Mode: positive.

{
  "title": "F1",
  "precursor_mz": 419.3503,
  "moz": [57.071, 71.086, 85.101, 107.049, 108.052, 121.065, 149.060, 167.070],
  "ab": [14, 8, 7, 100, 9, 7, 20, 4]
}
Ion C27H47O3+, likely [M+H]+ of C27H46O3; structure open. Likely class: Fatty Acyls. (p = 0.97). Retention 1113 s.
Chance of each structure for C27H46O3 [M+H]+: octadecyl 3-(4-hydroxyphenyl)propanoate, CCCCCCCCCCCCCCCCCCOC(=O)CCc1ccc(O)cc1 (0.29) | not listed (0.71)
Annotated peaks: 57.071: C4H9+ | 71.086: C5H11+ | 85.101: C6H13+ | 107.049: C7H7O+ | 121.065: C8H9O+ | 149.060: C9H9O2+

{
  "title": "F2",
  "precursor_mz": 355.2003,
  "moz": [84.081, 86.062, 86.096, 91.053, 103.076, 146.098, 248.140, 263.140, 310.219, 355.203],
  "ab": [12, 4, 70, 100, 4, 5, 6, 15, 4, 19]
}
The ion is C21H27N2O3+. This scan alone may not settle the call. (p = 0.93). Retention 1107 s.
Annotated peaks: 84.081: C5H10N+ | 86.096: C5H12N+ | 91.053: C7H7+ | 355.203: precursor

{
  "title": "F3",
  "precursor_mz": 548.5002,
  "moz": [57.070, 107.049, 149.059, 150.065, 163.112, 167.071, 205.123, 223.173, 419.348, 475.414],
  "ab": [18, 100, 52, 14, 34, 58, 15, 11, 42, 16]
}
Likely Irganox 1076, CCCCCCCCCCCCCCCCCCOC(=O)CCc1cc(C(C)(C)C)c(O)c(C(C)(C)C)c1 or a close isomer (C35H62O3, [M+NH4]+). (p = 0.70). Retention 1112 s.
Chance of each structure for C35H62O3 [M+NH4]+: Irganox 1076, CCCCCCCCCCCCCCCCCCOC(=O)CCc1cc(C(C)(C)C)c(O)c(C(C)(C)C)c1 (0.70) | octadecyl 3-(2,3-ditert-butyl-4-hydroxyphenyl)propanoate, CCCCCCCCCCCCCCCCCCOC(=O)CCc1ccc(O)c(C(C)(C)C)c1C(C)(C)C (0.05) | not listed (0.25)
Annotated peaks: 57.070: C4H9+ | 107.049: C7H7O+ | 149.059: C9H9O2+ | 167.071: C9H11O3+ | 205.123: C13H17O2+ | 475.414: C31H55O3+ loss of C4H11N

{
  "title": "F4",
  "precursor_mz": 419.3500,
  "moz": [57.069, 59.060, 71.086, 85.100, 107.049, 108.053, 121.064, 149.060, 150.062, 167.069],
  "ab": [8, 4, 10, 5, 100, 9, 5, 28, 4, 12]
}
Ion C27H47O3+, likely [M+H]+ of C27H46O3; structure open. Likely class: Fatty Acyls. (p = 0.96). Retention 1129 s.
Chance of each structure for C27H46O3 [M+H]+: octadecyl 3-(4-hydroxyphenyl)propanoate, CCCCCCCCCCCCCCCCCCOC(=O)CCc1ccc(O)cc1 (0.29) | not listed (0.71)
Annotated peaks: 57.069: C4H9+ | 71.086: C5H11+ | 85.100: C6H13+ | 107.049: C7H7O+ | 121.064: C8H9O+ | 149.060: C9H9O2+ | 167.069: C9H11O3+

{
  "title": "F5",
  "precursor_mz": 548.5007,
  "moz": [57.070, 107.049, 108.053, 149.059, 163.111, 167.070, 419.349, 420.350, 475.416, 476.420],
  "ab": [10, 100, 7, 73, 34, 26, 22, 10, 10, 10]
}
Tentatively Irganox 1076, CCCCCCCCCCCCCCCCCCOC(=O)CCc1cc(C(C)(C)C)c(O)c(C(C)(C)C)c1 or a related isomer (C35H62O3, [M+NH4]+). (p = 0.70). Retention 1128 s.
Chance of each structure for C35H62O3 [M+NH4]+: Irganox 1076, CCCCCCCCCCCCCCCCCCOC(=O)CCc1cc(C(C)(C)C)c(O)c(C(C)(C)C)c1 (0.70) | octadecyl 3-(2,3-ditert-butyl-4-hydroxyphenyl)propanoate, CCCCCCCCCCCCCCCCCCOC(=O)CCc1ccc(O)c(C(C)(C)C)c1C(C)(C)C (0.05) | not listed (0.25)
Annotated peaks: 57.070: C4H9+ | 107.049: C7H7O+ | 149.059: C9H9O2+ | 163.111: C11H15O+ | 167.070: C9H11O3+ | 419.349: C27H47O3+ loss of C8H19N | 475.416: C31H55O3+ loss of C4H11N

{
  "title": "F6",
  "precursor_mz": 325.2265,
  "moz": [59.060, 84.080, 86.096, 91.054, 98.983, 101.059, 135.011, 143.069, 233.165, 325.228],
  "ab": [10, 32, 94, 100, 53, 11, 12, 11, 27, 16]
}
Likely Denatonium, CC[N+](CC)(CC(=O)Nc1c(C)cccc1C)Cc1ccccc1 (C21H29N2O, [M]+). Likely class: Carboxylic acids and derivatives. (p = 0.85). Retention 1128 s.
Chance of each structure for C21H29N2O [M]+: Denatonium, CC[N+](CC)(CC(=O)Nc1c(C)cccc1C)Cc1ccccc1 (0.85) | not listed (0.15)
Annotated peaks: 59.060: C2H7N2+ | 84.080: C5H10N+ | 86.096: C5H12N+ | 91.054: C7H7+ benzyl/tropylium | 233.165: C14H21N2O+ loss of C7H8 | 325.228: precursor

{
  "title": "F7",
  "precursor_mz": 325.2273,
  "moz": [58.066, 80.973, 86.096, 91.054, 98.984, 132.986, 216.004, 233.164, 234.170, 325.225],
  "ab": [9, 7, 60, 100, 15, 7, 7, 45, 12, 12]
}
Likely Denatonium, CC[N+](CC)(CC(=O)Nc1c(C)cccc1C)Cc1ccccc1 (C21H29N2O, [M]+). (p = 0.87). Retention 1115 s.
Chance of each structure for C21H29N2O [M]+: Denatonium, CC[N+](CC)(CC(=O)Nc1c(C)cccc1C)Cc1ccccc1 (0.87) | not listed (0.13)
Annotated peaks: 58.066: C3H8N+ | 86.096: C5H12N+ | 91.054: C7H7+ benzyl/tropylium | 233.164: C14H21N2O+ loss of C7H8 | 325.225: precursor

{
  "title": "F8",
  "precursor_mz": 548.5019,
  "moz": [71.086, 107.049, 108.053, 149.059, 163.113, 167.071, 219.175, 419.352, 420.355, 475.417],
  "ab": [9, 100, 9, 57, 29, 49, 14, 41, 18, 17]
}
Likely Irganox 1076, CCCCCCCCCCCCCCCCCCOC(=O)CCc1cc(C(C)(C)C)c(O)c(C(C)(C)C)c1 or a close isomer (C35H62O3, [M+NH4]+). (p = 0.71). Retention 1114 s.
Chance of each structure for C35H62O3 [M+NH4]+: Irganox 1076, CCCCCCCCCCCCCCCCCCOC(=O)CCc1cc(C(C)(C)C)c(O)c(C(C)(C)C)c1 (0.71) | octadecyl 3-(2,3-ditert-butyl-4-hydroxyphenyl)propanoate, CCCCCCCCCCCCCCCCCCOC(=O)CCc1ccc(O)c(C(C)(C)C)c1C(C)(C)C (0.05) | not listed (0.24)
Annotated peaks: 71.086: C5H11+ | 107.049: C7H7O+ | 149.059: C9H9O2+ | 167.071: C9H11O3+ | 219.175: C15H23O+ | 419.352: C27H47O3+ loss of C8H19N

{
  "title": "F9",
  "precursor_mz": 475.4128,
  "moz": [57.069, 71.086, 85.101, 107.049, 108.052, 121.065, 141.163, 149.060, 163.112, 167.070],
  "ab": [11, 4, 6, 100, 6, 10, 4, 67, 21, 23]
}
Tentatively octadecyl 3-(3-tert-butyl-4-hydroxyphenyl)propanoate, CCCCCCCCCCCCCCCCCCOC(=O)CCc1ccc(O)c(C(C)(C)C)c1 or a related isomer (C31H54O3, [M+H]+). (p = 0.52). Retention 1115 s.
Chance of each structure for C31H54O3 [M+H]+: octadecyl 3-(3-tert-butyl-4-hydroxyphenyl)propanoate, CCCCCCCCCCCCCCCCCCOC(=O)CCc1ccc(O)c(C(C)(C)C)c1 (0.52) | tetradecyl 3-(3,5-ditert-butyl-4-hydroxyphenyl)propanoate, CCCCCCCCCCCCCCOC(=O)CCc1cc(C(C)(C)C)c(O)c(C(C)(C)C)c1 (0.04) | not listed (0.44)
Annotated peaks: 57.069: C4H9+ | 85.101: C6H13+ | 107.049: C7H7O+ | 121.065: C8H9O+ | 149.060: C9H9O2+ | 163.112: C11H15O+ | 167.070: C9H11O3+

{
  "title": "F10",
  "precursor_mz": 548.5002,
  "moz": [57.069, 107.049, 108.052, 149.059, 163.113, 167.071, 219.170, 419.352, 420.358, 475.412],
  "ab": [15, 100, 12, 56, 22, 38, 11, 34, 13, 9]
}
Likely Irganox 1076, CCCCCCCCCCCCCCCCCCOC(=O)CCc1cc(C(C)(C)C)c(O)c(C(C)(C)C)c1 or a close isomer (C35H62O3, [M+NH4]+). (p = 0.70). Retention 1129 s.
Chance of each structure for C35H62O3 [M+NH4]+: Irganox 1076, CCCCCCCCCCCCCCCCCCOC(=O)CCc1cc(C(C)(C)C)c(O)c(C(C)(C)C)c1 (0.70) | octadecyl 3-(2,3-ditert-butyl-4-hydroxyphenyl)propanoate, CCCCCCCCCCCCCCCCCCOC(=O)CCc1ccc(O)c(C(C)(C)C)c1C(C)(C)C (0.05) | not listed (0.25)
Annotated peaks: 57.069: C4H9+ | 107.049: C7H7O+ | 149.059: C9H9O2+ | 419.352: C27H47O3+ loss of C8H19N | 475.412: C31H55O3+ loss of C4H11N

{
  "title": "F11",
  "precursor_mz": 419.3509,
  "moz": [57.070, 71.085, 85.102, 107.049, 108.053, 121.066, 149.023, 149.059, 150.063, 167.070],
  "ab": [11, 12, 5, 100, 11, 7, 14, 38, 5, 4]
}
Ion C27H47O3+, likely [M+H]+ of C27H46O3; structure open. Likely class: Fatty Acyls. (p = 0.96). Retention 1128 s.
Chance of each structure for C27H46O3 [M+H]+: octadecyl 3-(4-hydroxyphenyl)propanoate, CCCCCCCCCCCCCCCCCCOC(=O)CCc1ccc(O)cc1 (0.29) | not listed (0.71)
Annotated peaks: 57.070: C4H9+ | 71.085: C5H11+ | 85.102: C6H13+ | 107.049: C7H7O+ | 149.059: C9H9O2+ | 167.070: C9H11O3+

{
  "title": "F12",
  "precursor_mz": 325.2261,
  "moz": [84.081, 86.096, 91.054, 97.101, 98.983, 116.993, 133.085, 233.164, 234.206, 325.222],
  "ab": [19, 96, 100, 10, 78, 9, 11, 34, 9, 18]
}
Likely Denatonium, CC[N+](CC)(CC(=O)Nc1c(C)cccc1C)Cc1ccccc1 (C21H29N2O, [M]+). Likely class: Carboxylic acids and derivatives. (p = 0.87). Retention 1127 s.
Chance of each structure for C21H29N2O [M]+: Denatonium, CC[N+](CC)(CC(=O)Nc1c(C)cccc1C)Cc1ccccc1 (0.87) | not listed (0.13)
Annotated peaks: 84.081: C5H10N+ | 86.096: C5H12N+ | 91.054: C7H7+ benzyl/tropylium | 97.101: C7H13+ | 233.164: C14H21N2O+ loss of C7H8

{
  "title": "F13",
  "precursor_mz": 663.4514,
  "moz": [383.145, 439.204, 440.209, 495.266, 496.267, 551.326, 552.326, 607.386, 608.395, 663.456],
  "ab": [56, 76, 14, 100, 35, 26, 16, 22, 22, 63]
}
Likely Tris(2,4-di-tert-butylphenyl)phosphate, CC(C)(C)c1ccc(OP(=O)(Oc2ccc(C(C)(C)C)cc2C(C)(C)C)Oc2ccc(C(C)(C)C)cc2C(C)(C)C)c(C(C)(C)C)c1 (C42H63O4P, [M+H]+). (p = 0.80). Retention 1116 s.
Chance of each structure for C42H63O4P [M+H]+: Tris(2,4-di-tert-butylphenyl)phosphate, CC(C)(C)c1ccc(OP(=O)(Oc2ccc(C(C)(C)C)cc2C(C)(C)C)Oc2ccc(C(C)(C)C)cc2C(C)(C)C)c(C(C)(C)C)c1 (0.80) | not listed (0.20)
Annotated peaks: 439.204: C26H32O4P+ | 495.266: C30H40O4P+ loss of C12H24 | 551.326: C34H48O4P+ loss of C8H16 | 607.386: C38H56O4P+ loss of C4H8 | 608.395: C38H57O4P+• | 663.456: precursor

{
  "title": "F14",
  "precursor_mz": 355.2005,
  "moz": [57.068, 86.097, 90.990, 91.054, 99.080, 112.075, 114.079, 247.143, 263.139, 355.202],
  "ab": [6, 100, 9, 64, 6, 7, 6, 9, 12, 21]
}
The ion is C21H27N2O3+. This scan alone may not settle the call. (p = 0.92). Retention 1119 s.
Annotated peaks: 86.097: C5H12N+ | 91.054: C7H7+ | 99.080: C6H11O+ | 112.075: C6H10NO+ | 247.143: C14H19N2O2+ loss of C7H8O | 263.139: C14H19N2O3+ loss of C7H8 | 355.202: precursor

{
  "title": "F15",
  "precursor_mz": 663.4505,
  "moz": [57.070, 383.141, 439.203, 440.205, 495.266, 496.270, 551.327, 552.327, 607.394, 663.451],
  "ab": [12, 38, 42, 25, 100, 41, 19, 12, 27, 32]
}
Likely Tris(2,4-di-tert-butylphenyl)phosphate, CC(C)(C)c1ccc(OP(=O)(Oc2ccc(C(C)(C)C)cc2C(C)(C)C)Oc2ccc(C(C)(C)C)cc2C(C)(C)C)c(C(C)(C)C)c1 (C42H63O4P, [M+H]+). Likely class: Organic phosphoric acids and derivatives. (p = 0.80). Retention 1114 s.
Chance of each structure for C42H63O4P [M+H]+: Tris(2,4-di-tert-butylphenyl)phosphate, CC(C)(C)c1ccc(OP(=O)(Oc2ccc(C(C)(C)C)cc2C(C)(C)C)Oc2ccc(C(C)(C)C)cc2C(C)(C)C)c(C(C)(C)C)c1 (0.80) | not listed (0.20)
Annotated peaks: 57.070: C4H9+ | 383.141: C22H24O4P+ | 439.203: C26H32O4P+ | 495.266: C30H40O4P+ loss of C12H24 | 551.327: C34H48O4P+ loss of C8H16 | 663.451: precursor

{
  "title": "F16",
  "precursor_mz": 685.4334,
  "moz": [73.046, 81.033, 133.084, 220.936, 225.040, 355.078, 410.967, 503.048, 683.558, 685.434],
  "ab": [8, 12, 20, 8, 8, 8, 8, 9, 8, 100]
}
Ion formula probably C42H63NaO4P+. Another ion of the same compound would help confirm this. Retention 1109 s.

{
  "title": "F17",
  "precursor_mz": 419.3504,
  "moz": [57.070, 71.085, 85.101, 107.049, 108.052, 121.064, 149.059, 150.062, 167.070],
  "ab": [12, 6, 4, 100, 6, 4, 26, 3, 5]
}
Ion C27H47O3+, likely [M+H]+ of C27H46O3; structure open. Likely class: Fatty Acyls. (p = 0.98). Retention 1116 s.
Chance of each structure for C27H46O3 [M+H]+: octadecyl 3-(4-hydroxyphenyl)propanoate, CCCCCCCCCCCCCCCCCCOC(=O)CCc1ccc(O)cc1 (0.29) | not listed (0.71)
Annotated peaks: 57.070: C4H9+ | 71.085: C5H11+ | 85.101: C6H13+ | 107.049: C7H7O+ | 121.064: C8H9O+ | 149.059: C9H9O2+ | 167.070: C9H11O3+

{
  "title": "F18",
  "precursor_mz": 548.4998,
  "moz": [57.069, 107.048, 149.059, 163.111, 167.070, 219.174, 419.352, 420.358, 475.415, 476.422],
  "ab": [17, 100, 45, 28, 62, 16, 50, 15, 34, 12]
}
Likely Irganox 1076, CCCCCCCCCCCCCCCCCCOC(=O)CCc1cc(C(C)(C)C)c(O)c(C(C)(C)C)c1 or a close isomer (C35H62O3, [M+NH4]+). This scan alone may not settle the call. (p = 0.73). Retention 1112 s.
Chance of each structure for C35H62O3 [M+NH4]+: Irganox 1076, CCCCCCCCCCCCCCCCCCOC(=O)CCc1cc(C(C)(C)C)c(O)c(C(C)(C)C)c1 (0.73) | not listed (0.27)
Annotated peaks: 57.069: C4H9+ | 107.048: C7H7O+ | 149.059: C9H9O2+ | 163.111: C11H15O+ | 167.070: C9H11O3+ | 219.174: C15H23O+ | 419.352: C27H47O3+ loss of C8H19N | 475.415: C31H55O3+ loss of C4H11N | 476.422: C31H56O3+•

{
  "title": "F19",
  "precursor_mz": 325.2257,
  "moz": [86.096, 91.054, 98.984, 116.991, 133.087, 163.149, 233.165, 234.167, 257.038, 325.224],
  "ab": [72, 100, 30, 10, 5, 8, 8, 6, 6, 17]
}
The ion is C21H29N2O+. This scan alone may not settle the call. (p = 0.98). Retention 1127 s.
Annotated peaks: 86.096: C5H12N+ | 91.054: C7H7+ | 233.165: C14H21N2O+ loss of C7H8 | 325.224: precursor

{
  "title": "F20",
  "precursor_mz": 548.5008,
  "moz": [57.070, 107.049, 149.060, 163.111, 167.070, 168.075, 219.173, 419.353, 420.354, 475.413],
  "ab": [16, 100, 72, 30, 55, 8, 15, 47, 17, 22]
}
Likely Irganox 1076, CCCCCCCCCCCCCCCCCCOC(=O)CCc1cc(C(C)(C)C)c(O)c(C(C)(C)C)c1 or a close isomer (C35H62O3, [M+NH4]+). Likely class: Fatty Acyls. (p = 0.72). Retention 1115 s.
Chance of each structure for C35H62O3 [M+NH4]+: Irganox 1076, CCCCCCCCCCCCCCCCCCOC(=O)CCc1cc(C(C)(C)C)c(O)c(C(C)(C)C)c1 (0.72) | octadecyl 3-(2,3-ditert-butyl-4-hydroxyphenyl)propanoate, CCCCCCCCCCCCCCCCCCOC(=O)CCc1ccc(O)c(C(C)(C)C)c1C(C)(C)C (0.05) | not listed (0.23)
Annotated peaks: 57.070: C4H9+ | 107.049: C7H7O+ | 149.060: C9H9O2+ | 163.111: C11H15O+ | 167.070: C9H11O3+ | 219.173: C15H23O+ | 419.353: C27H47O3+ loss of C8H19N | 475.413: C31H55O3+ loss of C4H11N

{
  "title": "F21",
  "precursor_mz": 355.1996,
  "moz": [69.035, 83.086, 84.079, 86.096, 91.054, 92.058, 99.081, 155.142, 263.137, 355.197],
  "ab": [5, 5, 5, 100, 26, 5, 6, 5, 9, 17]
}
The ion is C21H27N2O3+. This scan alone may not settle the call. (p = 0.91). Retention 1121 s.
Annotated peaks: 83.086: C6H11+ | 86.096: C5H12N+ | 91.054: C7H7+ | 99.081: C6H11O+ | 155.142: C10H19O+ | 263.137: C14H19N2O3+ loss of C7H8 | 355.197: precursor

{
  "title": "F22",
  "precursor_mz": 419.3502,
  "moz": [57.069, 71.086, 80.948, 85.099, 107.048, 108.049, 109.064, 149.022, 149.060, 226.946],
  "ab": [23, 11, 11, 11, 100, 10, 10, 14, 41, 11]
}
Ion C27H47O3+, likely [M+H]+ of C27H46O3; structure open. (p = 0.70). Retention 1111 s.
Chance of each structure for C27H46O3 [M+H]+: octadecyl 3-(4-hydroxyphenyl)propanoate, CCCCCCCCCCCCCCCCCCOC(=O)CCc1ccc(O)cc1 (0.14) | nonadecyl 2-(4-hydroxyphenyl)acetate, CCCCCCCCCCCCCCCCCCCOC(=O)Cc1ccc(O)cc1 (0.07) | 3-(4-hydroxyphenyl)propyl octadecanoate, CCCCCCCCCCCCCCCCCC(=O)OCCCc1ccc(O)cc1 (0.04) | not listed (0.75)
Annotated peaks: 57.069: C4H9+ | 71.086: C5H11+ | 107.048: C7H7O+ | 109.064: C7H9O+ | 149.060: C9H9O2+

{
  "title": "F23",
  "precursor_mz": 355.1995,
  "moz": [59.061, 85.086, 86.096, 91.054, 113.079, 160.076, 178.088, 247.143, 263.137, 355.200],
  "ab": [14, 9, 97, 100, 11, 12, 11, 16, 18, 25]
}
The ion is C21H27N2O3+. This scan alone may not settle the call. (p = 0.91). Retention 1120 s.
Annotated peaks: 59.061: C2H7N2+ | 86.096: C5H12N+ | 91.054: C7H7+ | 160.076: C10H10NO+ loss of C11H17NO2 | 247.143: C14H19N2O2+ loss of C7H8O | 263.137: C14H19N2O3+ loss of C7H8 | 355.200: precursor

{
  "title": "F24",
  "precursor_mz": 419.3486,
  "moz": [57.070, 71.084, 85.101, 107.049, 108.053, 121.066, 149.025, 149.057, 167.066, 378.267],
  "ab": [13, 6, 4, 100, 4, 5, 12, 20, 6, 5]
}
Ion C27H47O3+, likely [M+H]+ of C27H46O3; structure open. This scan alone may not settle the call. (p = 0.92). Retention 1111 s.
Chance of each structure for C27H46O3 [M+H]+: octadecyl 3-(4-hydroxyphenyl)propanoate, CCCCCCCCCCCCCCCCCCOC(=O)CCc1ccc(O)cc1 (0.30) | 3-(4-octadecoxyphenyl)propanoic acid, CCCCCCCCCCCCCCCCCCOc1ccc(CCC(=O)O)cc1 (0.03) | not listed (0.67)
Annotated peaks: 57.070: C4H9+ | 71.084: C5H11+ | 85.101: C6H13+ | 107.049: C7H7O+

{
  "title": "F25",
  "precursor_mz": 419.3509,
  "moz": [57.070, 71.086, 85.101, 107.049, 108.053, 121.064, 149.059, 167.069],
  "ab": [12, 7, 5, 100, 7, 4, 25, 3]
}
Ion C27H47O3+, likely [M+H]+ of C27H46O3; structure open. (p = 0.97). Retention 1115 s.
Chance of each structure for C27H46O3 [M+H]+: octadecyl 3-(4-hydroxyphenyl)propanoate, CCCCCCCCCCCCCCCCCCOC(=O)CCc1ccc(O)cc1 (0.29) | not listed (0.71)
Annotated peaks: 57.070: C4H9+ | 71.086: C5H11+ | 85.101: C6H13+ | 107.049: C7H7O+ | 121.064: C8H9O+ | 149.059: C9H9O2+

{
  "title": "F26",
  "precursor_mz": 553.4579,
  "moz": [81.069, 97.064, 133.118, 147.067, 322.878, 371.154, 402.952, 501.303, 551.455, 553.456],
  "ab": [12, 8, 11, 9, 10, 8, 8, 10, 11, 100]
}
The ion is C35H62NaO3+. Another ion of the same compound would help confirm this. Retention 1111 s.

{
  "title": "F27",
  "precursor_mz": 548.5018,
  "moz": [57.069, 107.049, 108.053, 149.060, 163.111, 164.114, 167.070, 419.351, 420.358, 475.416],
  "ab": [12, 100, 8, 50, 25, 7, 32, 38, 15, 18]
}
Tentatively Irganox 1076, CCCCCCCCCCCCCCCCCCOC(=O)CCc1cc(C(C)(C)C)c(O)c(C(C)(C)C)c1 or a related isomer (C35H62O3, [M+NH4]+). Likely class: Fatty Acyls. (p = 0.70). Retention 1128 s.
Chance of each structure for C35H62O3 [M+NH4]+: Irganox 1076, CCCCCCCCCCCCCCCCCCOC(=O)CCc1cc(C(C)(C)C)c(O)c(C(C)(C)C)c1 (0.70) | octadecyl 3-(2,3-ditert-butyl-4-hydroxyphenyl)propanoate, CCCCCCCCCCCCCCCCCCOC(=O)CCc1ccc(O)c(C(C)(C)C)c1C(C)(C)C (0.05) | not listed (0.25)
Annotated peaks: 57.069: C4H9+ | 107.049: C7H7O+ | 163.111: C11H15O+ | 167.070: C9H11O3+ | 419.351: C27H47O3+ loss of C8H19N

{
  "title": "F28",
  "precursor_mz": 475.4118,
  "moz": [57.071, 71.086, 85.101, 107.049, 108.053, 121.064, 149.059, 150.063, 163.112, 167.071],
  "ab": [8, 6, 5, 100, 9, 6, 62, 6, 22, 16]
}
Tentatively octadecyl 3-(3-tert-butyl-4-hydroxyphenyl)propanoate, CCCCCCCCCCCCCCCCCCOC(=O)CCc1ccc(O)c(C(C)(C)C)c1 or a related isomer (C31H54O3, [M+H]+). Likely class: Fatty Acyls. (p = 0.52). Retention 1116 s.
Chance of each structure for C31H54O3 [M+H]+: octadecyl 3-(3-tert-butyl-4-hydroxyphenyl)propanoate, CCCCCCCCCCCCCCCCCCOC(=O)CCc1ccc(O)c(C(C)(C)C)c1 (0.52) | tetradecyl 3-(3,5-ditert-butyl-4-hydroxyphenyl)propanoate, CCCCCCCCCCCCCCOC(=O)CCc1cc(C(C)(C)C)c(O)c(C(C)(C)C)c1 (0.04) | not listed (0.44)
Annotated peaks: 57.071: C4H9+ | 71.086: C5H11+ | 85.101: C6H13+ | 107.049: C7H7O+ | 121.064: C8H9O+ | 149.059: C9H9O2+ | 163.112: C11H15O+

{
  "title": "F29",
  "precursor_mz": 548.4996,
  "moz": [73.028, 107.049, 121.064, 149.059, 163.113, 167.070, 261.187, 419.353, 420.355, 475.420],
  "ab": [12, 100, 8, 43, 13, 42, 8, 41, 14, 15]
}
Tentatively Irganox 1076, CCCCCCCCCCCCCCCCCCOC(=O)CCc1cc(C(C)(C)C)c(O)c(C(C)(C)C)c1 or a related isomer (C35H62O3, [M+NH4]+). (p = 0.69). Retention 1112 s.
Chance of each structure for C35H62O3 [M+NH4]+: Irganox 1076, CCCCCCCCCCCCCCCCCCOC(=O)CCc1cc(C(C)(C)C)c(O)c(C(C)(C)C)c1 (0.69) | octadecyl 3-(2,3-ditert-butyl-4-hydroxyphenyl)propanoate, CCCCCCCCCCCCCCCCCCOC(=O)CCc1ccc(O)c(C(C)(C)C)c1C(C)(C)C (0.05) | not listed (0.26)
Annotated peaks: 73.028: C3H5O2+ | 107.049: C7H7O+ | 121.064: C8H9O+ | 149.059: C9H9O2+ | 167.070: C9H11O3+ | 419.353: C27H47O3+ loss of C8H19N

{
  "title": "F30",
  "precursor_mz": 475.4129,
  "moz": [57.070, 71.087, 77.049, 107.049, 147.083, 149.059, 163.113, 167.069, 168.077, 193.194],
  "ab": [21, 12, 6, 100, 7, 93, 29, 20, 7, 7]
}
Tentatively octadecyl 3-(3-tert-butyl-4-hydroxyphenyl)propanoate, CCCCCCCCCCCCCCCCCCOC(=O)CCc1ccc(O)c(C(C)(C)C)c1 or a related isomer (C31H54O3, [M+H]+). (p = 0.50). Retention 1113 s.
Chance of each structure for C31H54O3 [M+H]+: octadecyl 3-(3-tert-butyl-4-hydroxyphenyl)propanoate, CCCCCCCCCCCCCCCCCCOC(=O)CCc1ccc(O)c(C(C)(C)C)c1 (0.50) | tetradecyl 3-(3,5-ditert-butyl-4-hydroxyphenyl)propanoate, CCCCCCCCCCCCCCOC(=O)CCc1cc(C(C)(C)C)c(O)c(C(C)(C)C)c1 (0.04) | not listed (0.46)
Annotated peaks: 57.070: C4H9+ | 107.049: C7H7O+ | 149.059: C9H9O2+ | 167.069: C9H11O3+ | 193.194: C14H25+

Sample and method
Source: Nepenthes x ventrata
Mass spectrometer: Bruker Daltonics maXis series
Method: diluted 1:10 injection, positive mode
Treatment: untreated (no prey)
Time: 0 h
Material: pitcher tissue
Extract: non-polar (MTBE)
Data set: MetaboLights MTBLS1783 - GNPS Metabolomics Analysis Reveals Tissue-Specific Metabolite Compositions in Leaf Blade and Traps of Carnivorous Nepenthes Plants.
Keywords: GNPS Metabolomics MetaboLights
Repository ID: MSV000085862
